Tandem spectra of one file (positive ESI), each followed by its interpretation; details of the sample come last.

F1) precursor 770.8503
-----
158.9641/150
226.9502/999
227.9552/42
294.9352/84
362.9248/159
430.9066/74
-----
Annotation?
Reads as salt cluster ion (C11H7O18F6Na10+). This scan alone may not settle the call. Elutes at 619 s.

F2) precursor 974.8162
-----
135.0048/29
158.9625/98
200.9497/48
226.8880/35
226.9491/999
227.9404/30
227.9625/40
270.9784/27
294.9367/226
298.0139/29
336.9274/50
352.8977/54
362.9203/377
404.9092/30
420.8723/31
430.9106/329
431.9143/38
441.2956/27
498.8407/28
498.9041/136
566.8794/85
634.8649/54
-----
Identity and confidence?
Reads as salt cluster ion (C14H14O28Na15+). Elutes at 607 s.

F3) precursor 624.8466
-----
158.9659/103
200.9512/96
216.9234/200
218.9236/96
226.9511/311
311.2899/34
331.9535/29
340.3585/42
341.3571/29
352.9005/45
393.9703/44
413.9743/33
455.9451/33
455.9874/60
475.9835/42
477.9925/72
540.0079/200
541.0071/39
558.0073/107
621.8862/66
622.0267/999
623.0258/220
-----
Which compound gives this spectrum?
Reads as inorganic or metal-containing ion. This scan alone may not settle the call. Elutes at 571 s.

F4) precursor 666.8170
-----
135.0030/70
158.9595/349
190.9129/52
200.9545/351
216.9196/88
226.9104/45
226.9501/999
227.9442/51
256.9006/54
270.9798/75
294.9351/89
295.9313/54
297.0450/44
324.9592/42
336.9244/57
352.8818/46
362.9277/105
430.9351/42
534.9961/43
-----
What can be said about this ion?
Reads as inorganic or metal-containing ion. Elutes at 609 s.

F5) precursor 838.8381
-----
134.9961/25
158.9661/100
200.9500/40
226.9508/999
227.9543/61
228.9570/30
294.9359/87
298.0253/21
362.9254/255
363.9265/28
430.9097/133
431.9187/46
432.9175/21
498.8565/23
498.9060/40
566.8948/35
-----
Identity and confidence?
Reads as salt cluster ion (C12H8O20F6Na11+). Elutes at 594 s.

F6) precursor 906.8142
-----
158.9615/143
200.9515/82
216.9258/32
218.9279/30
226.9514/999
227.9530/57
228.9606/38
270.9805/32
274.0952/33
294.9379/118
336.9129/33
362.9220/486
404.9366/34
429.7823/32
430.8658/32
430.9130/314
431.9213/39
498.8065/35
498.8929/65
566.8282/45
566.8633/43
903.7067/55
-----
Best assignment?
Reads as salt cluster ion (C13H13O26Na14+). Elutes at 571 s.

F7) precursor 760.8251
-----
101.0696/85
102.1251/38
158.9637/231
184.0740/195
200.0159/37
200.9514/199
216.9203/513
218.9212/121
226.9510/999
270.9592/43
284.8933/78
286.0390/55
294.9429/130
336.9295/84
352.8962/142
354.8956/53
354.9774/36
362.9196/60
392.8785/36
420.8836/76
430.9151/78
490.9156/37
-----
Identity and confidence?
Reads as salt cluster ion (C10H10O20ClNa12+). Elutes at 595 s.

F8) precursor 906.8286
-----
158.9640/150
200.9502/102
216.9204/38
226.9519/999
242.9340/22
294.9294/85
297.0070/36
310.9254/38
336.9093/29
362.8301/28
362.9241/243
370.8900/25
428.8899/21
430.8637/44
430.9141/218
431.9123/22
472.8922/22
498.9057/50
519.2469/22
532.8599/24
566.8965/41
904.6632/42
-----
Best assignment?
Reads as salt cluster ion (C13H13O26Na14+). This scan alone may not settle the call. Elutes at 572 s.

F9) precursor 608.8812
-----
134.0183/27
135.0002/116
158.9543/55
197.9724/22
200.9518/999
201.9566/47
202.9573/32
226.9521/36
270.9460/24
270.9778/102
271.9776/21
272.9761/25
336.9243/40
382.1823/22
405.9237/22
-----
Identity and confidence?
Reads as inorganic or metal-containing ion. Elutes at 597 s.

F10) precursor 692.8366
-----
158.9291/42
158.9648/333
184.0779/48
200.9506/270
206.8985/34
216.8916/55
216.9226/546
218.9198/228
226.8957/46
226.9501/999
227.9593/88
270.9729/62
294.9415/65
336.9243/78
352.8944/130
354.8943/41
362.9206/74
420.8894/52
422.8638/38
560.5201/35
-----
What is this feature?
Reads as inorganic or metal-containing ion. Elutes at 610 s.

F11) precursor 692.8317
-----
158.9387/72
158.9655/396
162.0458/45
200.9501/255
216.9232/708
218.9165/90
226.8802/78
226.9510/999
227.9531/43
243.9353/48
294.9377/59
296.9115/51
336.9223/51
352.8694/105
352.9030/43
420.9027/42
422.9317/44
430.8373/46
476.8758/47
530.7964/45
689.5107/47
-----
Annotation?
Reads as inorganic or metal-containing ion. Elutes at 574 s.

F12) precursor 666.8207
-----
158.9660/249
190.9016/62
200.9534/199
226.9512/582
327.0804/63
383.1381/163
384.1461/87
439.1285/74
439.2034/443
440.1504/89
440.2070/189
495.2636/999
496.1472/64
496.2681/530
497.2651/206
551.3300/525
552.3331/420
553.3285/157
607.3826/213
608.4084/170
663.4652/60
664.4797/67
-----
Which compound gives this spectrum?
Reads as inorganic or metal-containing ion. This scan alone may not settle the call. Elutes at 588 s.

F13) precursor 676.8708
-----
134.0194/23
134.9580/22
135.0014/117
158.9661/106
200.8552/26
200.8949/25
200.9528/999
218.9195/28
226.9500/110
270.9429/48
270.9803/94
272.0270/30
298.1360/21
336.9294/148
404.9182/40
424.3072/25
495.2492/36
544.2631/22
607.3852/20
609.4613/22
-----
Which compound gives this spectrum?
Reads as inorganic or metal-containing ion. Elutes at 595 s.

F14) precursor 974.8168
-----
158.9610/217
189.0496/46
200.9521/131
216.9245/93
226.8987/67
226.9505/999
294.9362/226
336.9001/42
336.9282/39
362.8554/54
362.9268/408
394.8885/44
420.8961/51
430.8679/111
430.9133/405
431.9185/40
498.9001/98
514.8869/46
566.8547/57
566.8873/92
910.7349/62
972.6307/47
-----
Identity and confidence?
Reads as salt cluster ion (C14H14O28Na15+). Elutes at 576 s.

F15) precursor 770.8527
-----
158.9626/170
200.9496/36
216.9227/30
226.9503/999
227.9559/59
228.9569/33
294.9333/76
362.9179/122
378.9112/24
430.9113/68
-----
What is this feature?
Reads as salt cluster ion (C11H7O18F6Na10+). This scan alone may not settle the call. Elutes at 586 s.

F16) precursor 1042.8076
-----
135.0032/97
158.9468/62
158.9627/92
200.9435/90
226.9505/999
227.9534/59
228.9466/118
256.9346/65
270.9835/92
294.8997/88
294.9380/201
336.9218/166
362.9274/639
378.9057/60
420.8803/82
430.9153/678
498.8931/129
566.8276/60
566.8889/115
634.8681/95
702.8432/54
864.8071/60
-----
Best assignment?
Reads as salt cluster ion (C15H11O26F6Na14+). Elutes at 579 s.

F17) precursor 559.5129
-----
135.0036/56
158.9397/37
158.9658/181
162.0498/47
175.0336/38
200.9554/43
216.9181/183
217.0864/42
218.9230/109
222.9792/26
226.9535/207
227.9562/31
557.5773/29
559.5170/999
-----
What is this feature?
Reads as inorganic or metal-containing ion. Elutes at 592 s.

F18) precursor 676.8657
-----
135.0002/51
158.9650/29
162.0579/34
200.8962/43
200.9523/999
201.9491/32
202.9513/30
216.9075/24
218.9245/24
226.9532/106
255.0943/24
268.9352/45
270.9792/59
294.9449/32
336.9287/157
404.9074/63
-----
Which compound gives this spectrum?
Reads as inorganic or metal-containing ion. Elutes at 563 s.

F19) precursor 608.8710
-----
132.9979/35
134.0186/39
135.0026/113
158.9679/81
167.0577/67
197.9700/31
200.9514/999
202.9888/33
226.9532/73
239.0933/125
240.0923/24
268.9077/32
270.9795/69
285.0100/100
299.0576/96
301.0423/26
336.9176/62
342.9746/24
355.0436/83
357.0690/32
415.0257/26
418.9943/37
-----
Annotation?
Reads as inorganic or metal-containing ion. Elutes at 586 s.

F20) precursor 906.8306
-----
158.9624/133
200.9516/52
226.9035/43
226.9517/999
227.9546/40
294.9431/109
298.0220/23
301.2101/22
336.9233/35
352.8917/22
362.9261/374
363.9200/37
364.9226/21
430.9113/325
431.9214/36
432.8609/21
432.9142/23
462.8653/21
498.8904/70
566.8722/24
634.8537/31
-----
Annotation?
Reads as salt cluster ion (C13H9O22F6Na12+). This scan alone may not settle the call. Elutes at 604 s.

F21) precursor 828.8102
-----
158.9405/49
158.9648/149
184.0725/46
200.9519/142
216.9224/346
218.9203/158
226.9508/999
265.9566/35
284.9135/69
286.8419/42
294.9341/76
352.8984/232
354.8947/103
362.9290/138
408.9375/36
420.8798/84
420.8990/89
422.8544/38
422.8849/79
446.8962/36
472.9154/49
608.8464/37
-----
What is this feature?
Reads as salt cluster ion (C11H11O22ClNa13+). This scan alone may not settle the call. Elutes at 573 s.

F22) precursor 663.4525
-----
158.9618/65
200.9479/34
226.9551/89
383.1340/103
384.1467/27
439.2043/409
440.1973/84
441.2136/27
495.1733/62
495.2627/999 "C30H40O4P+"
496.1691/27
496.2693/337 "C30H41O4P+•"
497.2710/45
551.1609/23
551.3281/535 "C34H48O4P+"
552.2628/28
552.3323/200
607.3080/28
607.3859/164 "C38H56O4P+ (C4H8 lost)"
608.3906/90
609.3892/22
663.4507/40 "precursor"
-----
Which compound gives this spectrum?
Likely Tris(2,4-di-tert-butylphenyl)phosphate, CC(C)(C)c1ccc(OP(=O)(Oc2ccc(C(C)(C)C)cc2C(C)(C)C)Oc2ccc(C(C)(C)C)cc2C(C)(C)C)c(C(C)(C)C)c1 (C42H63O4P, [M+H]+). Class: Organic phosphoric acids and derivatives. Elutes at 589 s.
Ranked candidates for C42H63O4P [M+H]+: Tris(2,4-di-tert-butylphenyl)phosphate, CC(C)(C)c1ccc(OP(=O)(Oc2ccc(C(C)(C)C)cc2C(C)(C)C)Oc2ccc(C(C)(C)C)cc2C(C)(C)C)c(C(C)(C)C)c1 0.83; something else 0.17

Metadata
Source given for the study: animalia
Instrument: maXis
Preparation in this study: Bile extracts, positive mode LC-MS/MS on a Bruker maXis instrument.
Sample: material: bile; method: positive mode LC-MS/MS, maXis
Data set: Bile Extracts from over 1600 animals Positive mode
Keywords: Bile Acids, Animals, Bile Salts
Accession: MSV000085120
